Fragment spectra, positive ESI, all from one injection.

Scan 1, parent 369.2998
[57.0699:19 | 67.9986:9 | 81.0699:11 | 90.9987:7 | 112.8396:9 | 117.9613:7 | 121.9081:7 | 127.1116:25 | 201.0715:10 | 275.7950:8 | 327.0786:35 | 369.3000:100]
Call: The ion is C22H41O4+. This scan alone may not settle the call. RT = 26.9 min CE 23.

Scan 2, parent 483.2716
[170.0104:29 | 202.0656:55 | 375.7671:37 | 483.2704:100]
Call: Ion formula probably C27H40NaO6+. Another ion of the same compound would help confirm this. Much of the strong signal is not assigned to this ion. RT = 28.5 min CE 23.

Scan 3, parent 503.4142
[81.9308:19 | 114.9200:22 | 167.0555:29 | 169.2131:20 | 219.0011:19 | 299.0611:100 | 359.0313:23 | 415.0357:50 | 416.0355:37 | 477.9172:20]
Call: Reads as siloxane background ion. The spectrum may be mixed. RT = 27.7 min CE 23.

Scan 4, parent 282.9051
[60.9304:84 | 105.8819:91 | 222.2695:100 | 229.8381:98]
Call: Reads as inorganic or metal-containing ion. RT = 28.0 min CE 23.

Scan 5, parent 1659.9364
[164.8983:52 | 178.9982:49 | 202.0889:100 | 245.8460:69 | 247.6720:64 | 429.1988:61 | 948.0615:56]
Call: Ion formula probably C88H139O29+. Another ion of the same compound would help confirm this. Much of the strong signal is not assigned to this ion. RT = 25.9 min CE 23.

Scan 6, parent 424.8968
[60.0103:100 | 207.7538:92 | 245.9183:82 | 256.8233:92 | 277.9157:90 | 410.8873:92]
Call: Reads as inorganic or metal-containing ion. RT = 26.0 min CE 23.

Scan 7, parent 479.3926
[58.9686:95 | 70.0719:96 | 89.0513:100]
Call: Ion formula probably C29H52NO4+. The selected precursor is its M+1 isotope peak. RT = 27.8 min CE 23.

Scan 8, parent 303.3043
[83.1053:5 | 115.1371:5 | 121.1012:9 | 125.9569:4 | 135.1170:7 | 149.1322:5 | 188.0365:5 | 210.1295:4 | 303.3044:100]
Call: Ion formula probably C22H39+. RT = 27.6 min CE 23.

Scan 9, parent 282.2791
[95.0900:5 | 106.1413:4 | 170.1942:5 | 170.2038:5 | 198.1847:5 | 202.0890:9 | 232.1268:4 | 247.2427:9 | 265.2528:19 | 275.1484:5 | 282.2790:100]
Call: A weak lead: FA 18:1 amide, C18H35NO, [M+H]+. RT = 27.1 min CE 23.
Peak assignments: 198.1847 C12H24NO+ (C6H12 lost); 247.2427 C18H31+ (H2O + NH3 lost); 265.2528 C18H33O+ (NH3 lost); 282.2790 C18H36NO+ (precursor)

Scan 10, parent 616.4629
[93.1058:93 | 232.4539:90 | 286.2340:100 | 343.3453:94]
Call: Ion formula probably C30H66NO11+. This scan alone may not settle the call. Much of the strong signal is not assigned to this ion. RT = 26.2 min CE 23.

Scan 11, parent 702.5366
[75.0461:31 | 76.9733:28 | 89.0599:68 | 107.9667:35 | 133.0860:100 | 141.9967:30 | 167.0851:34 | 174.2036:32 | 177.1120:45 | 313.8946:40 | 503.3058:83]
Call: C35H76NO12+; most likely C35H72O12 as [M+NH4]+. No structure assigned. This scan alone may not settle the call. The spectrum may be mixed. RT = 26.8 min CE 23.
Peak assignments: 89.0599 C4H9O2+; 133.0860 C6H13O3+; 167.0851 C13H11+; 177.1120 C8H17O4+; 503.3058 C22H47O12+

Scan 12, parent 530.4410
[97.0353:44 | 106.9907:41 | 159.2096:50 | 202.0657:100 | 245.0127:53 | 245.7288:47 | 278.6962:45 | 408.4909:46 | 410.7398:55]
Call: Ion formula probably C30H60NO6+. This scan alone may not settle the call. Much of the strong signal is not assigned to this ion. RT = 27.0 min CE 23.

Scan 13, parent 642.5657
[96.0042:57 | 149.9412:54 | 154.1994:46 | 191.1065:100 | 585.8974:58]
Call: Ion formula probably C38H76NO6+. This scan alone may not settle the call. Much of the strong signal is not assigned to this ion. RT = 27.0 min CE 23.

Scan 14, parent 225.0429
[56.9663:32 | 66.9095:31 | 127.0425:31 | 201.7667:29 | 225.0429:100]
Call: Reads as inorganic or metal-containing ion. RT = 26.2 min CE 23.

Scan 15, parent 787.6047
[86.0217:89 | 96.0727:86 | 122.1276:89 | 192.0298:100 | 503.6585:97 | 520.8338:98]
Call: Ion formula probably C44H85NO8P+. The selected precursor is its M+1 isotope peak. RT = 28.0 min CE 23.

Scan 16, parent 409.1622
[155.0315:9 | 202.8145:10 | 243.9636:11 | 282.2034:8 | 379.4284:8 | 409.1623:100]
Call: Ion formula probably C22H26NaO6+. Another ion of the same compound would help confirm this. RT = 26.9 min CE 23.

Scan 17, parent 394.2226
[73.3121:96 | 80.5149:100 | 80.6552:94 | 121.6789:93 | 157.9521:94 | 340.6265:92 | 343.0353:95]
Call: Ion formula probably C21H32NO6+. Another ion of the same compound would help confirm this. Much of the strong signal is not assigned to this ion. RT = 27.9 min CE 23.

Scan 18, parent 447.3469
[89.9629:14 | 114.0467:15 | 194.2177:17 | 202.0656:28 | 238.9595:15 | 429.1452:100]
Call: Ion formula probably C28H47O4+. Another ion of the same compound would help confirm this. Much of the strong signal is not assigned to this ion. RT = 27.6 min CE 23.

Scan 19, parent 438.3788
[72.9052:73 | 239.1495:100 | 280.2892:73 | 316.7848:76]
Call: Ion formula probably C23H52NO6+. Much of the strong signal is not assigned to this ion. RT = 26.9 min CE 23.

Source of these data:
Sample origin: Homo sapiens
Acquired on: Thermo Orbitrap Exploris 240
Run details: time: 72 hours post infection; treatment: mock infection; strain: HFF-hTERT fibroblasts; material: cultured fibroblast cells; chromatography: Reversed phase; Phenomenex Kinetex C18 (100 x 2.1mm,2.6um); sample source: Primary human fibroblast cells (HFF)
Project: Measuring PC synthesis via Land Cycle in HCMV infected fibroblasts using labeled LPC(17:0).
